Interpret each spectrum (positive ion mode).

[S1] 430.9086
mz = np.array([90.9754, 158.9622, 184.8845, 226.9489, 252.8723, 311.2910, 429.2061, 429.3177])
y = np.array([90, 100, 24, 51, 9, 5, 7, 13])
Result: Likely inorganic or metal-containing ion. tR 577 s.

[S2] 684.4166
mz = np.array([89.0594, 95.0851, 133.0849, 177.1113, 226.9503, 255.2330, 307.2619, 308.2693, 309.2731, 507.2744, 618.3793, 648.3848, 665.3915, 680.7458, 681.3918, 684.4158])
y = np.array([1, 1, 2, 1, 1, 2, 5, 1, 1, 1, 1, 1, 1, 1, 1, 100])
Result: Low-mass fragments fit 95.0851 C7H11+, 89.0594 C4H9O2+. Often a marker: 89.0594 (polyethylene glycol unit); isomers are possible. tR 453 s.

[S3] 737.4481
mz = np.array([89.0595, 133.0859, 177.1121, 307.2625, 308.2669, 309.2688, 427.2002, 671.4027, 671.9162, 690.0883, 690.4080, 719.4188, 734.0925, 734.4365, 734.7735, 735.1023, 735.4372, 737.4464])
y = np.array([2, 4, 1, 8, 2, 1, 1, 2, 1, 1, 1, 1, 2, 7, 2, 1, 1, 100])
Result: Best ion formula, uncertain: C40H65O12+. This scan alone may not settle the call. tR 389 s.

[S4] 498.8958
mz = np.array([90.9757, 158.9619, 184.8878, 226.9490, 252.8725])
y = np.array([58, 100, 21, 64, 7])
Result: Likely inorganic or metal-containing ion. tR 587 s.

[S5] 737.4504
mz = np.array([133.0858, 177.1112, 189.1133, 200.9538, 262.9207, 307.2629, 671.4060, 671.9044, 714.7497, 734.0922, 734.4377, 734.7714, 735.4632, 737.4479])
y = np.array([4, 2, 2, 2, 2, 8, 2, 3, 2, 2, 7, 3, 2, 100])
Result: Best ion formula, uncertain: C40H65O12+. This scan alone may not settle the call. tR 388 s.

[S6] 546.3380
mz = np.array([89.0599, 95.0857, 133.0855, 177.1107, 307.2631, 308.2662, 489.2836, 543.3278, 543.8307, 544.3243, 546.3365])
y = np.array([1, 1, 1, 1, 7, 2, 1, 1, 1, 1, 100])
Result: Low-mass fragments fit 133.0855 C6H13O3+, 95.0857 C7H11+, 89.0599 C4H9O2+. Often a marker: 133.0855 (polyethylene glycol unit), 89.0599 (polyethylene glycol unit); isomers are possible. tR 404 s.

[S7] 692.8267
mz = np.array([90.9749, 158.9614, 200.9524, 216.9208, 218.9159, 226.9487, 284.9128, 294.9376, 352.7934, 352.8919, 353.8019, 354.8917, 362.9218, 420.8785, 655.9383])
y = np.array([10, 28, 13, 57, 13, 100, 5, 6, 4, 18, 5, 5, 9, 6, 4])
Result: Likely inorganic or metal-containing ion. tR 592 s.

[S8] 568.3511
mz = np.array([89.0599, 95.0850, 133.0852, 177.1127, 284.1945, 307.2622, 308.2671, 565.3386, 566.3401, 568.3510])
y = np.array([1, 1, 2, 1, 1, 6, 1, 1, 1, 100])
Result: Low-mass fragments fit 95.0850 C7H11+, 89.0599 C4H9O2+. tR 406 s.

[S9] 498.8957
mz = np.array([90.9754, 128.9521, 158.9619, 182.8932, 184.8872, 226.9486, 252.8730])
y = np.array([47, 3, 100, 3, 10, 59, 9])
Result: Probably not a sample metabolite as such: salt cluster ion, C7H3O10F6Na6+. tR 590 s.

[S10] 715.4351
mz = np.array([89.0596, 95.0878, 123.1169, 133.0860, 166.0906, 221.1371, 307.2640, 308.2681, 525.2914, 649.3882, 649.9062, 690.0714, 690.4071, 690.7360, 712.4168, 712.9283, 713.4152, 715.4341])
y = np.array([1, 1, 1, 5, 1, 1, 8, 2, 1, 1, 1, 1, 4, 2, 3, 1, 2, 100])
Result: Low-mass fragments fit 133.0860 C6H13O3+, 123.1169 C9H15+, 89.0596 C4H9O2+. Often a marker: 133.0860 (polyethylene glycol unit); isomers are possible. tR 389 s.

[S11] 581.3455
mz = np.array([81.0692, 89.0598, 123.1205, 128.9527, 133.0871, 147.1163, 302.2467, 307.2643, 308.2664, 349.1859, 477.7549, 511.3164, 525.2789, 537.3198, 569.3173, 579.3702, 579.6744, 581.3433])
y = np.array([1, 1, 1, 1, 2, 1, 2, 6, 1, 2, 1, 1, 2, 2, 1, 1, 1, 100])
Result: Low-mass fragments fit 147.1163 C11H15+, 89.0598 C4H9O2+, 81.0692 C6H9+. Often a marker: 89.0598 (polyethylene glycol unit); isomers are possible. tR 448 s.

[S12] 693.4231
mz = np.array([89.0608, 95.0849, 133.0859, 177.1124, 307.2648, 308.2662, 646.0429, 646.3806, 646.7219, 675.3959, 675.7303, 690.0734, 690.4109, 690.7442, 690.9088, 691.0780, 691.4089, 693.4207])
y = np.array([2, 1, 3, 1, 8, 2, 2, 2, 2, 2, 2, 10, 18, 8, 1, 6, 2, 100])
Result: Low-mass fragments fit 133.0859 C6H13O3+, 95.0849 C7H11+. Often a marker: 133.0859 (polyethylene glycol unit); isomers are possible. tR 389 s.

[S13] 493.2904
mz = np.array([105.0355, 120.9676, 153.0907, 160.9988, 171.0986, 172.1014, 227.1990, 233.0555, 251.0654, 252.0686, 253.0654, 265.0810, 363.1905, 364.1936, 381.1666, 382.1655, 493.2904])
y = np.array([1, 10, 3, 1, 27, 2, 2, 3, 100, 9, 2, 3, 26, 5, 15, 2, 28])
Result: Ion C22H47NaO8P+, likely [M+Na]+ of C22H47O8P; structure open. tR 422 s.
Fragment ions: m/z 493.2904 precursor; m/z 363.1905 C15H33NaO6P+; m/z 251.0654 C7H17NaO6P+; m/z 171.0986 C7H16NaO3+; m/z 120.9676 C2H2O4P+

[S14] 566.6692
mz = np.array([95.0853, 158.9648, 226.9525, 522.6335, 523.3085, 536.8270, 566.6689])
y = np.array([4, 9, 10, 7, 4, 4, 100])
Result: Likely inorganic or metal-containing ion. tR 451 s.

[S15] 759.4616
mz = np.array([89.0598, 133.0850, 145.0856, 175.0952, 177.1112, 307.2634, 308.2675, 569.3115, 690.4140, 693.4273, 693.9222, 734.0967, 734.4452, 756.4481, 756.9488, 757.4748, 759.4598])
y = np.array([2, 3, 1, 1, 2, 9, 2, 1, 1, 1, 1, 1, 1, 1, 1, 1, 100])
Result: Low-mass fragments fit 145.0856 C7H13O3+, 89.0598 C4H9O2+. Often a marker: 89.0598 (polyethylene glycol unit); isomers are possible. tR 389 s.

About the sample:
Source given for the study: Marine Sediment
Mass spectrometer: impact
Sample: method: C18 RP-UHPLC, positive mode, Bruker maXis Impact; material: marine reef sediment; extract: 50% methanol
Title: SEED Sediment Samples Dec 2018
Keywords: Marine Sediment, Reef, Soil
